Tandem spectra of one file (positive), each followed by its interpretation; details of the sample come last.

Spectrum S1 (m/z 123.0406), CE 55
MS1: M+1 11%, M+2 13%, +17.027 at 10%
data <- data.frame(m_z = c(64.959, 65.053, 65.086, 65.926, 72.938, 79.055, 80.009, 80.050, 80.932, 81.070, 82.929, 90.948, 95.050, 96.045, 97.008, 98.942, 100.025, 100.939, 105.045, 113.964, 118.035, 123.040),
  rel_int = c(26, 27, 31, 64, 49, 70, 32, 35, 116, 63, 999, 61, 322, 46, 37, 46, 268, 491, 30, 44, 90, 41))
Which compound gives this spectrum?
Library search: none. Formula: undetermined. Retention time: 17.2 min.

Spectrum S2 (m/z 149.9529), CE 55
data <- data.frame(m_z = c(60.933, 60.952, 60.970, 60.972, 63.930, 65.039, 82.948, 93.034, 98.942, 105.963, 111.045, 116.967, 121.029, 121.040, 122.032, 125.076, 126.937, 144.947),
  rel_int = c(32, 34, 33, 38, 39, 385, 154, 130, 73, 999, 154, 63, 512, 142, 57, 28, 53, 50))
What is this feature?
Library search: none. Formula: undetermined. Losses from the precursor: CO2 to 105.963. Retention time: 17.2 min.

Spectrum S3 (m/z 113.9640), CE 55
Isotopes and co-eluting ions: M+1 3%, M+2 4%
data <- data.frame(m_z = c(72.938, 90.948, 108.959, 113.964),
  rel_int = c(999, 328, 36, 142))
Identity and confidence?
Likely iron adduct ion: FeC2H4NO+. (p = 0.97). Retention time: 17.2 min.

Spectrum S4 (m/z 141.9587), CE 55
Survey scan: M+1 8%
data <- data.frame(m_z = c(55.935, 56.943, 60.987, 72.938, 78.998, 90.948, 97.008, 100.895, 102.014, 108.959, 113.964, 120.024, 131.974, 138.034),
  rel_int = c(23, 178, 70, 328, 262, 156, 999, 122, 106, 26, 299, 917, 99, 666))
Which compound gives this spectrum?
Likely iron adduct ion: FeC3H4NO2+. (p = 0.95). Retention time: 17.2 min.

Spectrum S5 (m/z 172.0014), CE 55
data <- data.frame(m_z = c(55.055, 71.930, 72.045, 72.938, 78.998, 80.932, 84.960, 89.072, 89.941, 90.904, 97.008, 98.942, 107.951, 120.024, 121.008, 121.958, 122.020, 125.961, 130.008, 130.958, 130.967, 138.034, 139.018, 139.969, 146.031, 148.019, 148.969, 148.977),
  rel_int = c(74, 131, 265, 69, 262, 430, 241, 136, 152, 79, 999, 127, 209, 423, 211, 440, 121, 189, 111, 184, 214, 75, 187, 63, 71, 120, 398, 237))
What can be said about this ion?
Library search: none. Formula: undetermined. The spectrum may be mixed. Retention time: 17.2 min.

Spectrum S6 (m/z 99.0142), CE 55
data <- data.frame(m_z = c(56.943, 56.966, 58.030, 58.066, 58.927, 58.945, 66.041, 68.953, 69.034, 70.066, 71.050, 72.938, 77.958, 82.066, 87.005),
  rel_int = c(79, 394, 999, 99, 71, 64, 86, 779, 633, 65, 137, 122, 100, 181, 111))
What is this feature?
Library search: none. Formula: undetermined. The spectrum may be mixed. Retention time: 17.2 min.

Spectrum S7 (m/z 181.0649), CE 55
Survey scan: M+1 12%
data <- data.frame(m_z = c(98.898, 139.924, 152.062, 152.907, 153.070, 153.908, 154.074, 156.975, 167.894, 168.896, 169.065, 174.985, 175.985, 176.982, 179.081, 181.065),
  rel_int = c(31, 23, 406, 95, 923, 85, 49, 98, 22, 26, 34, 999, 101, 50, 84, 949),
  label = c(NA, NA, "C12H8+•", NA, "C12H9+ loss of CO", NA, NA, NA, NA, NA, NA, NA, NA, NA, NA, "C13H9O+ precursor"))
Annotation?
Ion C13H9O+, likely [M+H]+ of C13H8O; structure open. (p = 0.82). Retention time: 17.2 min.
Chance of each structure for C13H8O [M+H]+: Fluorenone, O=C1c2ccccc2-c2ccccc21 (0.40); Phenalen-1-one, O=C1C=Cc2cccc3cccc1c23 (0.06); not listed (0.54)

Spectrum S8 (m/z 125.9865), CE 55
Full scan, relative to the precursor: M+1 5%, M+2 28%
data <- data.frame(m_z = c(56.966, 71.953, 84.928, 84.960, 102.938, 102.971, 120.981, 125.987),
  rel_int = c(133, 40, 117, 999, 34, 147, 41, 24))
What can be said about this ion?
Likely calcium adduct ion: CaC3H4NO2+. (p = 0.65). Retention time: 17.2 min.

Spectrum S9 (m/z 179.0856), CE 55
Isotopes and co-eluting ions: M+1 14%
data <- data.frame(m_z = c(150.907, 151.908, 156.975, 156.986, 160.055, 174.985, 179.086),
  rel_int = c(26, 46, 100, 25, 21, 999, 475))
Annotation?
Tentative composition C14H11+. Possibly formed in the source. Some main peaks are unassigned, so the spectrum may be mixed. Retention time: 17.2 min.

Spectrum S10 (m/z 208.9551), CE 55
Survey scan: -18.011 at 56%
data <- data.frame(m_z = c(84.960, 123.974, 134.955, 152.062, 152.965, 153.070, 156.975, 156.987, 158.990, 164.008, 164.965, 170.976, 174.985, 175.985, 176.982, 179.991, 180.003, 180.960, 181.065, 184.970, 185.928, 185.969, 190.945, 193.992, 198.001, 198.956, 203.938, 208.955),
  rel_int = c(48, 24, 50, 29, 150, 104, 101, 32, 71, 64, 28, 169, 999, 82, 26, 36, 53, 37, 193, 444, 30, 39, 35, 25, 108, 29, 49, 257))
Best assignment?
Reads as inorganic or metal-containing ion. (p = 0.80). Retention time: 17.2 min.

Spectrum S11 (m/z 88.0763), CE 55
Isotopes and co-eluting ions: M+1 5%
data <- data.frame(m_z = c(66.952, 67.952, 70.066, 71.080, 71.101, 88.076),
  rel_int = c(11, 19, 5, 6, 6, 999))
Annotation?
Ion C4H10NO+, likely [M+H]+ of C4H9NO; structure open. Retention time: 17.2 min.

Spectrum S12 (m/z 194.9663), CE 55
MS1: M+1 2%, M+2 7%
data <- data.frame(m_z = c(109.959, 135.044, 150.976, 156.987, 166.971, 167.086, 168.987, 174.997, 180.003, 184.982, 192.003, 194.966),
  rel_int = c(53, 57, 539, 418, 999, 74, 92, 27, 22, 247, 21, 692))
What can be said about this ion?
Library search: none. Formula: undetermined. Losses from the precursor: CO to 166.971, CO2 to 150.976. Retention time: 17.2 min.

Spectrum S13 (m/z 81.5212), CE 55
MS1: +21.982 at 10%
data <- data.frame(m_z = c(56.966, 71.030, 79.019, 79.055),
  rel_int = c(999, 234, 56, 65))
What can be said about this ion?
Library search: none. Formula: undetermined. Retention time: 17.3 min.

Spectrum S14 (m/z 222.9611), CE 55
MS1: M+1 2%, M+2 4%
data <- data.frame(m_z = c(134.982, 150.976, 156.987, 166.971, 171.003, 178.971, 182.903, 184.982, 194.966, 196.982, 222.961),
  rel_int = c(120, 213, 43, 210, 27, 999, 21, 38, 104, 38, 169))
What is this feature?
Reads as inorganic or metal-containing ion. (p = 0.80). Retention time: 17.3 min.

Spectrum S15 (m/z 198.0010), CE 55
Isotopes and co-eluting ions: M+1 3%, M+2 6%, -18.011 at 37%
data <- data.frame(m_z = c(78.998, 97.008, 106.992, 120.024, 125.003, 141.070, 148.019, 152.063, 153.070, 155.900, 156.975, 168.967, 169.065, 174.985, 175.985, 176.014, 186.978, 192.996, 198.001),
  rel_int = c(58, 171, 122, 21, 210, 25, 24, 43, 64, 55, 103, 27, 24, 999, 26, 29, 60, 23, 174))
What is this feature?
Likely calcium adduct ion: CaC5H8N3OS+. (p = 0.57). Retention time: 17.3 min.

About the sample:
Organism: Bacteroides fragilis
MS platform: Thermo Q-Exactive HF
Sample: material: microbial cells; method: Fmoc-derivatization-LC-HRMS; treatment: 13C-labelled inulin tracer; time: 24 h; strain: ATCC 25285
Project: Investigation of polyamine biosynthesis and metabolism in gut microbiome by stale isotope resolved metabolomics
